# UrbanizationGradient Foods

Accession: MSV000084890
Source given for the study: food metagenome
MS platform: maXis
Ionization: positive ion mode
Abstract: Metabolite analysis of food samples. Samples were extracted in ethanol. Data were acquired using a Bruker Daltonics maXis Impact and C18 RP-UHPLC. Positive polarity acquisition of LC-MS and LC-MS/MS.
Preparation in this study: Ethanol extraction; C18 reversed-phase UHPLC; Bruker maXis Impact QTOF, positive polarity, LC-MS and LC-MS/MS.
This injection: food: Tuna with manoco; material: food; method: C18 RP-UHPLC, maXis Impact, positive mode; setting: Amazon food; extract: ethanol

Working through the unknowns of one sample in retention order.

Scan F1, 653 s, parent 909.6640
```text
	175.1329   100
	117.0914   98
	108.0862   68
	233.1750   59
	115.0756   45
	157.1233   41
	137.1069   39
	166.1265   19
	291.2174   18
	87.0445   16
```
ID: Low-mass fragments fit 137.1069 C8H13N2+, 117.0914 C6H13O2+, 115.0756 C6H11O2+, 87.0445 C4H7O2+.

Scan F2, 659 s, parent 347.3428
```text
	347.3428   100 = C23H43N2+ precursor
	137.1071   11 = C8H13N2+
	109.0762   8 = C6H9N2+
	123.0905   3
	332.3214   3
	149.1058   2
	138.1069   2
	318.3046   1 = C21H38N2+•
	122.0845   1 = C7H10N2+•
	97.0653   1
```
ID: Ion formula probably C23H43N2+. (p = 0.58)

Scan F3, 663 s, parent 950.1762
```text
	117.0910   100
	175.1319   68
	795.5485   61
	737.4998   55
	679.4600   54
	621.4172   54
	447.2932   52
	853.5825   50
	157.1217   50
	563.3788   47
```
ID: Low-mass fragments fit 117.0910 C6H13O2+.
